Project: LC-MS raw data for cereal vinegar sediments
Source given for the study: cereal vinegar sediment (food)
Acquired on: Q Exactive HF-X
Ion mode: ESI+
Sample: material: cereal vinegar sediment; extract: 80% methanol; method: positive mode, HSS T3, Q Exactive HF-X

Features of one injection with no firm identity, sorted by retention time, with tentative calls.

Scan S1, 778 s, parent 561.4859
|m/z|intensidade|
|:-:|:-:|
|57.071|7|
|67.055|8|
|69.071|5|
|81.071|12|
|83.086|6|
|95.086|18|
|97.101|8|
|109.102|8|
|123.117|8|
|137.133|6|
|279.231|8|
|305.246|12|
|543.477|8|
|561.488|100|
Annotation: Candidate ion formulas, none certain: C34H66NaO4+ (score 0.14, explains 96%). Neutral losses: H2O to 543.477. Low-mass fragments fit 137.133 C10H17+, 123.117 C9H15+, 109.102 C8H13+, 97.101 C7H13+, 95.086 C7H11+, 83.086 C6H11+, 81.071 C6H9+, 69.071 C5H9+, 67.055 C5H7+, 57.071 C4H9+.

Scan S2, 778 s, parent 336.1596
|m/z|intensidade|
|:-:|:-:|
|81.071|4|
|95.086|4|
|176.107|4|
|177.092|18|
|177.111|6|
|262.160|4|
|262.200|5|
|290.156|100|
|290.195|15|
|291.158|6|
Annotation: Best ion formula, uncertain: C21H22NO3+.
Annotated peaks: 177.092 C11H13O2+; 262.160 C19H20N+ (C2H2O3 lost); 290.156 C20H20NO+ (CH2O2 lost)

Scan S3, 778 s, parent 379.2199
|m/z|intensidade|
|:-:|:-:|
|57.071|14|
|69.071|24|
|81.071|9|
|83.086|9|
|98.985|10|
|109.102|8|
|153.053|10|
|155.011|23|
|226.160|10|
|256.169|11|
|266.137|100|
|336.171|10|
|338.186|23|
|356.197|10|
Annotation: Low-mass fragments fit 109.102 C8H13+, 83.086 C6H11+, 81.071 C6H9+, 69.071 C5H9+.

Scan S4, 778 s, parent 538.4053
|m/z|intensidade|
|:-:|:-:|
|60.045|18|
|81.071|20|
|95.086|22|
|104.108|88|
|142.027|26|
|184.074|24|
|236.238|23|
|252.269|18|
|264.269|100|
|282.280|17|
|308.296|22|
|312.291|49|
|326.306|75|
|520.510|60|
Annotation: Low-mass fragments fit 104.108 C5H14NO+, 95.086 C7H11+, 81.071 C6H9+.

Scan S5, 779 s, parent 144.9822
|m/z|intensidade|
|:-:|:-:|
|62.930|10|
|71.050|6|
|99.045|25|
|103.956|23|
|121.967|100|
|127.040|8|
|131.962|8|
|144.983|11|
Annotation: Reads as inorganic or metal-containing ion.

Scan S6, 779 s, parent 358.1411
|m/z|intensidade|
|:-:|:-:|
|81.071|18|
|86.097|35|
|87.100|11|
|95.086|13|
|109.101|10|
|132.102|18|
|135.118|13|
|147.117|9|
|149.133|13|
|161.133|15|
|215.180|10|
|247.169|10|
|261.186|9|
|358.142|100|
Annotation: Best ion formula, uncertain: C21H21NNaO3+. This ion alone may not settle the call.
Annotated peaks: 81.071 C6H9+; 86.097 C5H12N+; 95.086 C7H11+; 109.101 C8H13+; 132.102 C6H14NO2+; 135.118 C10H15+; 147.117 C11H15+; 149.133 C11H17+; 161.133 C12H17+; 358.142 C21H21NNaO3+ precursor

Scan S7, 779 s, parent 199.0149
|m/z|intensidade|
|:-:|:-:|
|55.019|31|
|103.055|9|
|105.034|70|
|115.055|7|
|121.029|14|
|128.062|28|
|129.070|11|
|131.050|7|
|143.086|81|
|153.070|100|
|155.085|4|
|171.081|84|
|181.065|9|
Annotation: Low-mass fragments fit 115.055 C9H7+, 103.055 C8H7+, 55.019 C3H3O+.

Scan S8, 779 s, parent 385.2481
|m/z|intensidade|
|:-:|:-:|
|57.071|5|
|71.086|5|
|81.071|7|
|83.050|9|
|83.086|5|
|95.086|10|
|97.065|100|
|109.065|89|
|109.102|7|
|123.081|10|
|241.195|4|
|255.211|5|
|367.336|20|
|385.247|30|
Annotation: Best ion formula, uncertain: C23H33N2O3+.
Annotated peaks: 57.071 C4H9+; 71.086 C5H11+; 81.071 C6H9+; 83.050 C5H7O+; 83.086 C6H11+; 95.086 C7H11+; 97.065 C6H9O+; 109.065 C7H9O+; 109.102 C8H13+; 123.081 C8H11O+; 241.195 C18H25+; 385.247 C23H33N2O3+ precursor

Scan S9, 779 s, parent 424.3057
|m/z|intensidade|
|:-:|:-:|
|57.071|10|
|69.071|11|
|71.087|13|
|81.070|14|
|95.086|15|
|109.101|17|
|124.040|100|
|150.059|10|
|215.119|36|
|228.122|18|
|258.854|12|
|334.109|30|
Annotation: Low-mass fragments fit 124.040 C6H6NO2+, 109.101 C8H13+, 95.086 C7H11+, 81.070 C6H9+, 69.071 C5H9+.

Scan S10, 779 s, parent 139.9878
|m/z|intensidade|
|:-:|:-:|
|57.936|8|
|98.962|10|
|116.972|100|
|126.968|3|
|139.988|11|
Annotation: Reads as inorganic or metal-containing ion.

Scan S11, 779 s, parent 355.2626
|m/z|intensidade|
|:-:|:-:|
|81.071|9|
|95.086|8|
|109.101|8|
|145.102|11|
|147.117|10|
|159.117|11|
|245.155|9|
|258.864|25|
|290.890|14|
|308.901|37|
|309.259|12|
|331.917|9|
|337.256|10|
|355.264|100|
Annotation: C24H35O2+; most likely C24H38O4 as [M+H-2H2O]+. No structure assigned.
Annotated peaks: 81.071 C6H9+; 95.086 C7H11+; 109.101 C8H13+; 145.102 C11H13+; 147.117 C11H15+; 159.117 C12H15+; 245.155 C16H21O2+; 309.259 C23H33+ (CH2O2 lost); 355.264 C24H35O2+ precursor

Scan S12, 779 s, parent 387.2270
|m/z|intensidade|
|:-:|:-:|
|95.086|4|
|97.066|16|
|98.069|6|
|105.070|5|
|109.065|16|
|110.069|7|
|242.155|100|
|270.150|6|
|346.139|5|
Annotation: Candidate ion formulas, none certain: C22H31N2O4+ (score 0.41, explains 73%). Low-mass fragments fit 109.065 C7H9O+, 97.066 C6H9O+.

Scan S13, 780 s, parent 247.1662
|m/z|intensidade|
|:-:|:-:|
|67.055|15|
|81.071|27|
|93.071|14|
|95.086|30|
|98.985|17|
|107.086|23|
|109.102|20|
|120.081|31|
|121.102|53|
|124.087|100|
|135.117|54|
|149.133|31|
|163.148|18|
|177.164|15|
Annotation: Best ion formula, uncertain: C12H19N6+. The call may need more than this one scan.
Annotated peaks: 67.055 C5H7+; 81.071 C6H9+; 93.071 C7H9+; 95.086 C7H11+; 107.086 C8H11+; 109.102 C8H13+; 120.081 C8H10N+; 124.087 C6H10N3+

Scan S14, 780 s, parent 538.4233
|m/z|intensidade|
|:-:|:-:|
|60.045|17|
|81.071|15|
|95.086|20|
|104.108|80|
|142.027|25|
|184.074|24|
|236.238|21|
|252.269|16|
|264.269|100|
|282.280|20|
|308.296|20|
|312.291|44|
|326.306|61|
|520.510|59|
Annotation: Likely the lipid LPE O-23:0 (C28H60NO6P, [M+H]+).
Annotated peaks: 60.045 C2H6NO+; 81.071 C6H9+; 95.086 C7H11+; 104.108 C5H14NO+; 142.027 C2H9NO4P+; 184.074 C5H15NO4P+; 236.238 C16H30N+; 252.269 C17H34N+; 264.269 C18H34N+; 282.280 C18H36NO+; 312.291 C19H38NO2+; 326.306 C20H40NO2+

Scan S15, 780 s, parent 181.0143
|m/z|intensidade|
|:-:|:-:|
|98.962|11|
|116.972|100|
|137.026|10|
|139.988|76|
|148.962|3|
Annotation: Reads as inorganic or metal-containing ion.
